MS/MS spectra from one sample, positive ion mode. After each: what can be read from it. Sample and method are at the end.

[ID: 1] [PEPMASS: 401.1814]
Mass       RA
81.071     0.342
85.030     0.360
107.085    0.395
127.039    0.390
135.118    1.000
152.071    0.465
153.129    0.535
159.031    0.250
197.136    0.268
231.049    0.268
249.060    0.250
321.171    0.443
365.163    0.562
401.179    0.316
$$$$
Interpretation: Best ion formula, uncertain: C19H29O9+. A better scan would help confirm this. Observed at 2.8 min.

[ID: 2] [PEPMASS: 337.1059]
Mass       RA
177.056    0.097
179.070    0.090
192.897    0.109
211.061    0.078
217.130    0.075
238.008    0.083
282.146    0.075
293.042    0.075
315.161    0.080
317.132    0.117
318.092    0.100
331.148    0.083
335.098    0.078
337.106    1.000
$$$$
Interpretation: Best ion formula, uncertain: C18H18NaO5+. A better scan would help confirm this. Observed at 2.8 min.

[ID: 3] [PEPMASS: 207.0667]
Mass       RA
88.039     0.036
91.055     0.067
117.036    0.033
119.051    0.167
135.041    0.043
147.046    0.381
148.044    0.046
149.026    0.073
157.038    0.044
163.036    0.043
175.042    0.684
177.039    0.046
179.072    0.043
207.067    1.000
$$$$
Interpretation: Ion formula C11H11O4+; adduct and structure open. A better scan would help confirm this. Some main peaks are unassigned, so the spectrum may be mixed. Observed at 2.8 min.

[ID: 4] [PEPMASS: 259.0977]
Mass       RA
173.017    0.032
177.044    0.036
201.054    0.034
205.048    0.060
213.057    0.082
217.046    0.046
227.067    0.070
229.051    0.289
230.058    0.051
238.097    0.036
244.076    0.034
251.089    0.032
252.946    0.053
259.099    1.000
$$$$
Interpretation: Best ion formula, uncertain: C15H15O4+. Observed at 2.9 min.

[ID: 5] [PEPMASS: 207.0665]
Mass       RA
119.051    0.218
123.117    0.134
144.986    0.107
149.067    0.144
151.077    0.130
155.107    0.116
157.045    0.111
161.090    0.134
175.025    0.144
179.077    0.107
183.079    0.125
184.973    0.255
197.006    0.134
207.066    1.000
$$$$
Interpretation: Ion formula C11H11O4+; adduct and structure open. A better scan would help confirm this. Some main peaks are unassigned, so the spectrum may be mixed. Observed at 2.9 min.

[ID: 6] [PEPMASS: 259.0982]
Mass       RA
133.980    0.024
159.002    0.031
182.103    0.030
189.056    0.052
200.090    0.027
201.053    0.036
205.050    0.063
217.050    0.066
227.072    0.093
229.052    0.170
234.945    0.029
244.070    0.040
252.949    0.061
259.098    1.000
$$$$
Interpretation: Ion formula C15H15O4+; adduct and structure open. A better scan would help confirm this. Observed at 2.9 min.

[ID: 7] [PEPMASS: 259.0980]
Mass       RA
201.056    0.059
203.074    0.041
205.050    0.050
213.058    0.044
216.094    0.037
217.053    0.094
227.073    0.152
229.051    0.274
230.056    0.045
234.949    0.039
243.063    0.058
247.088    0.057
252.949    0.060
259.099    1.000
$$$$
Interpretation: Tentatively Xanthoxyletin, COc1c2c(cc3oc(=O)ccc13)OC(C)(C)C=C2 or a related isomer (C15H14O4, [M+H]+). Observed at 2.9 min.

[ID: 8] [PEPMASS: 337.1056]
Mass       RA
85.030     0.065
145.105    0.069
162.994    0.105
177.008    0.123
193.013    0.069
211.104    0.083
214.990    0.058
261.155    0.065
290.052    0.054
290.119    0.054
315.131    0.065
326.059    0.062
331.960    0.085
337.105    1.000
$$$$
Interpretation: Best ion formula, uncertain: C18H18NaO5+. A better scan would help confirm this. Observed at 2.9 min.

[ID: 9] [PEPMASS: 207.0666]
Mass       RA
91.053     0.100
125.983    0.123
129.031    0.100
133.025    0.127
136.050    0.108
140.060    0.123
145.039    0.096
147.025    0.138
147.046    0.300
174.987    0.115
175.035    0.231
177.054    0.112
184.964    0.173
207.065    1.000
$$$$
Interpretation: Ion formula C11H11O4+; adduct and structure open. A better scan would help confirm this. Some main peaks are unassigned, so the spectrum may be mixed. Observed at 2.9 min.

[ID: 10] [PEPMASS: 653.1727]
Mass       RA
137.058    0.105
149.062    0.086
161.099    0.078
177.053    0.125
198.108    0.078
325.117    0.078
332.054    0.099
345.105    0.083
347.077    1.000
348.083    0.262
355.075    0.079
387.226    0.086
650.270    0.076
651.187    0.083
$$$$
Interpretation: Best ion formula, uncertain: C29H33O17+. Confidence 0.58. Observed at 3.0 min.
Peak assignments: 345.105 C11H21O12+; 347.077 C17H15O8+
Chance of each structure for C29H32O17 [M+H]+: COc1cc(-c2oc3c(OC)c(O)cc(O)c3c(=O)c2OC2OC(COC(=O)CC(C)(O)CC(=O)O)C(O)C(O)C2O)ccc1O, p=30%; none of these, p=70%

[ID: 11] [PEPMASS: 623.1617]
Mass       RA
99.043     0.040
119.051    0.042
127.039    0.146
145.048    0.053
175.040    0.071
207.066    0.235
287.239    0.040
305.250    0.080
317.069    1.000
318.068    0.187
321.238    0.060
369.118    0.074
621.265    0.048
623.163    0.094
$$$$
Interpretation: Tentatively COc1cc(-c2oc3cc(O)cc(O)c3c(=O)c2OC2OC(COC(=O)CC(C)(O)CC(=O)O)C(O)C(O)C2O)ccc1O or a related isomer (C28H30O16, [M+H]+). Confidence 0.52. Observed at 3.0 min.
Peak assignments: 127.039 C6H7O3+; 145.048 C6H9O4+; 175.040 C10H7O3+; 207.066 C11H11O4+; 317.069 C9H17O12+; 369.118 C17H21O9+; 623.163 C28H31O16+ (precursor)
Chance of each structure for C28H30O16 [M+H]+: COc1cc(-c2oc3cc(O)cc(O)c3c(=O)c2OC2OC(COC(=O)CC(C)(O)CC(=O)O)C(O)C(O)C2O)ccc1O, p=23%; none of these, p=77%

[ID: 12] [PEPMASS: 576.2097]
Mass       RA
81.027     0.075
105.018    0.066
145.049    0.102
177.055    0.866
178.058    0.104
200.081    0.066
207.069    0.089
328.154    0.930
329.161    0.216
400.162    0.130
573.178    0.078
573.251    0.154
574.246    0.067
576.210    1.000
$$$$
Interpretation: Likely formula C28H33NO12 ([M+H]+, ion C28H34NO12+). A better scan would help confirm this. Confidence 0.81. Observed at 3.1 min.
Peak assignments: 105.018 C3H5O4+; 145.049 C6H9O4+; 177.055 C10H9O3+; 328.154 C19H22NO4+; 329.161 C16H25O7+; 400.162 C18H26NO9+ loss of C10H8O3; 576.210 C28H34NO12+ (precursor)

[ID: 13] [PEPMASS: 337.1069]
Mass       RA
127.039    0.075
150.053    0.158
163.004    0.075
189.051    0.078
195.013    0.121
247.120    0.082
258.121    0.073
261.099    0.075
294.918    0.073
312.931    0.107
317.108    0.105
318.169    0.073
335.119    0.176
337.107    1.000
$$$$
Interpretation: Best ion formula, uncertain: C20H17O5+. A better scan would help confirm this. Observed at 3.1 min.

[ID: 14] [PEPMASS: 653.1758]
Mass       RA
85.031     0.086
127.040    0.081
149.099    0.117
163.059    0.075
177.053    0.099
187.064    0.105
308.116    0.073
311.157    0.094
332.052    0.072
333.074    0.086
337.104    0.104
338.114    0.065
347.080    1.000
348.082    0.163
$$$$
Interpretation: Likely formula C29H32O17 ([M+H]+, ion C29H33O17+). A better scan would help confirm this. Confidence 0.72. Observed at 3.1 min.
Peak assignments: 127.040 C6H7O3+; 163.059 C6H11O5+; 333.074 C20H13O5+; 347.080 C10H19O13+
Chance of each structure for C29H32O17 [M+H]+: COc1cc(-c2oc3cc(O)cc(O)c3c(=O)c2OC2OC(COC(=O)CC(C)(O)CC(=O)O)C(O)C(O)C2O)cc(OC)c1O (in silico), p=11%; COc1cc(-c2oc3c(OC)c(O)cc(O)c3c(=O)c2OC2OC(COC(=O)CC(C)(O)CC(=O)O)C(O)C(O)C2O)ccc1O, p=9%; none of these, p=80%

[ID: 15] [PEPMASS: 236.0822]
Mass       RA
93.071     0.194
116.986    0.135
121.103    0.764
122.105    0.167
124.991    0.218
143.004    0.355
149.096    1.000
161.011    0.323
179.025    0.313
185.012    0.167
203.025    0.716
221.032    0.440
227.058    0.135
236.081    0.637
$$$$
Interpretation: Fragments with one fitting formula: 93.071 C7H9+. Observed at 3.1 min.

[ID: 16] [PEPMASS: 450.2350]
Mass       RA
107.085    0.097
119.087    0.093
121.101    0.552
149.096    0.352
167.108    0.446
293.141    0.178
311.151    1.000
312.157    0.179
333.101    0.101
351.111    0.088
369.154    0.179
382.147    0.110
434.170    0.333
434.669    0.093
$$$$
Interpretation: Likely formula C20H32O10 ([M+NH4]+, ion C20H36NO10+). Some main peaks are unassigned, so the spectrum may be mixed. Observed at 3.1 min.

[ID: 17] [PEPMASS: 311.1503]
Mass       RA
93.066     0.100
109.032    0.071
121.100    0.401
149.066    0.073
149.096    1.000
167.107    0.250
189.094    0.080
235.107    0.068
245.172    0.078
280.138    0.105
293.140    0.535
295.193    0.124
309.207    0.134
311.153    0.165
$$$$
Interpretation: Best ion formula, uncertain: C16H23O6+. May be an in-source fragment. Confidence 0.65. Observed at 3.2 min.
Peak assignments: 121.100 C9H13+ loss of C7H10O6; 149.096 C10H13O+ loss of C6H10O5; 167.107 C10H15O2+ loss of C6H8O4; 293.140 C16H21O5+ loss of H2O

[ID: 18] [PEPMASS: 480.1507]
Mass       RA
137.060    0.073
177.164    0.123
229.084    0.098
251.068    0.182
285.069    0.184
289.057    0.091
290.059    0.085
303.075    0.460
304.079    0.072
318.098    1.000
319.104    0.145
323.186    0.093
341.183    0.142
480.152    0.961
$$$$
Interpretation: Best ion formula, uncertain: C22H26NO11+. Confidence 0.59. Observed at 3.3 min.
Peak assignments: 137.060 C8H9O2+; 177.164 C13H21+; 229.084 C14H13O3+; 251.068 C16H11O3+; 289.057 C11H13O9+ loss of C11H13NO2; 318.098 C16H16NO6+ loss of C6H10O5; 480.152 C22H26NO11+ (precursor)

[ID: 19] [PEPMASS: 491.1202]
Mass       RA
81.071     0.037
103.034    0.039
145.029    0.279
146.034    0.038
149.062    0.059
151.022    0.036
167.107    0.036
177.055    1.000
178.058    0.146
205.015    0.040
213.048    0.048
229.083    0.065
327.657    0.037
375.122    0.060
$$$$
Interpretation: Ion formula C23H23O12+; adduct and structure open. A better scan would help confirm this. Confidence 0.94. Observed at 3.3 min.
Peak assignments: 145.029 C9H5O2+; 177.055 C10H9O3+

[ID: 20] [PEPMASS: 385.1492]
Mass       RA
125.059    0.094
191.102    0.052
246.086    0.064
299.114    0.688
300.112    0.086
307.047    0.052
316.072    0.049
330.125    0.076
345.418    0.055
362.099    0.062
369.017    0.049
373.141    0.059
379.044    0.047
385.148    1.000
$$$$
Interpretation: Best ion formula, uncertain: C22H25O4S+. A better scan would help confirm this. Observed at 3.3 min.

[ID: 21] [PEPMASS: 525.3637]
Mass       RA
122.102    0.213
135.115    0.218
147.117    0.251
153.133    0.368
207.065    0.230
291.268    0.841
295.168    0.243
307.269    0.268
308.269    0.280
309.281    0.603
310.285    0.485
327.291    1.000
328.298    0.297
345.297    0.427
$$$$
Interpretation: Best ion formula, uncertain: C26H53O10+. A better scan would help confirm this. Some main peaks are unassigned, so the spectrum may be mixed. Observed at 3.3 min.

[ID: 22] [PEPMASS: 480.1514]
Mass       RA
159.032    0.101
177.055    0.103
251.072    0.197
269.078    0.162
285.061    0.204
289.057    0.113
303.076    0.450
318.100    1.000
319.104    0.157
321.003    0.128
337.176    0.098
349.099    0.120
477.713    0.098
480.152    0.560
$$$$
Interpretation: Ion formula C22H26NO11+; adduct and structure open. A better scan would help confirm this. Observed at 3.3 min.

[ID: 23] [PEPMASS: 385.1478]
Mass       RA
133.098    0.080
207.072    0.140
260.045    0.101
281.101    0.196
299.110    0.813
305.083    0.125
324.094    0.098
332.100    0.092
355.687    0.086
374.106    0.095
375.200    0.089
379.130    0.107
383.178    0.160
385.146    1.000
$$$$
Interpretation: Tentatively Elafibranor, CSc1ccc(C(=O)C=Cc2cc(C)c(OC(C)(C)C(=O)O)c(C)c2)cc1 (C22H24O4S, [M+H]+). Confidence 0.58. Observed at 3.3 min.
Peak assignments: 281.101 C18H17OS+ loss of C4H8O3; 299.110 C18H19O2S+ loss of C4H6O2; 305.083 C16H17O4S+ loss of C6H8; 385.146 C22H25O4S+ (precursor)
Chance of each structure for C22H24O4S [M+H]+: Elafibranor, CSc1ccc(C(=O)C=Cc2cc(C)c(OC(C)(C)C(=O)O)c(C)c2)cc1, p=58%; none of these, p=42%

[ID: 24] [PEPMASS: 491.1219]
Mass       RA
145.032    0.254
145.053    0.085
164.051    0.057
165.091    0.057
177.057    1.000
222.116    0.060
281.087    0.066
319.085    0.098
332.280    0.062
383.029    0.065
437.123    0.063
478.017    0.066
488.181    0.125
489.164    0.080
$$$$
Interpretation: Ion formula C23H23O12+; adduct and structure open. A better scan would help confirm this. Some main peaks are unassigned, so the spectrum may be mixed. Observed at 3.3 min.

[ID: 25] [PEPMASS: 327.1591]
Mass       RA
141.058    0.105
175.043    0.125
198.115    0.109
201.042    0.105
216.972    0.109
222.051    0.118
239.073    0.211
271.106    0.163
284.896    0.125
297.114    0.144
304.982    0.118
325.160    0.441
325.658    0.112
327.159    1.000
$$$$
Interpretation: Best ion formula, uncertain: C20H23O4+. Some main peaks are unassigned, so the spectrum may be mixed. Observed at 3.3 min.

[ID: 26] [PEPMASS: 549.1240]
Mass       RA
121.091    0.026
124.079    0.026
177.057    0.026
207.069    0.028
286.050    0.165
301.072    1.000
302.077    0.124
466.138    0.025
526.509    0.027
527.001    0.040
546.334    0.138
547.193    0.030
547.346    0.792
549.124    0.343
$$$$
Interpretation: Ion formula C25H25O14+; adduct and structure open. A better scan would help confirm this. Observed at 3.4 min.

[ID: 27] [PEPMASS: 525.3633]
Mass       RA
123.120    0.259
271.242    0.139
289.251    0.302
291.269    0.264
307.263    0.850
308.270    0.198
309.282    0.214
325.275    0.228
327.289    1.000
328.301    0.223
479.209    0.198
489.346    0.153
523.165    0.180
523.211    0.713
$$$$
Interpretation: Best ion formula, uncertain: C26H53O10+. A better scan would help confirm this. Some main peaks are unassigned, so the spectrum may be mixed. Observed at 3.4 min.

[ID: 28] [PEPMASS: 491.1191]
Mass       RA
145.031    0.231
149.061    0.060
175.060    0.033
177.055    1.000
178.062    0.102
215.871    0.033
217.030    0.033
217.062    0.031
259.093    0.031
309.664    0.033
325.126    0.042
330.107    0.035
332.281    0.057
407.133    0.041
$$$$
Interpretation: Best ion formula, uncertain: C23H23O12+. Confidence 0.57. Observed at 3.4 min.
Peak assignments: 177.055 C10H9O3+; 407.133 C20H23O9+ loss of C3O3

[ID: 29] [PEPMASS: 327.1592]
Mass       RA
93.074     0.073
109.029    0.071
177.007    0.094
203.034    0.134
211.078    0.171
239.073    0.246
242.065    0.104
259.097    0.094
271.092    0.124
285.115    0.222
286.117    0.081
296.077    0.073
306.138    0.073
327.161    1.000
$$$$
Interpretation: Best ion formula, uncertain: C20H23O4+. Observed at 3.4 min.

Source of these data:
Sample origin: Citrus sinensis
Mass spectrometer: maXis 4G
Preparation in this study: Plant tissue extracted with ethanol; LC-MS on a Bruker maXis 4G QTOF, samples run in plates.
Material: Leaf
Health: Sick
Strain: Hamlin
Hlb disease rating: 3.5
Genotype: rootstock: Swingle
Study: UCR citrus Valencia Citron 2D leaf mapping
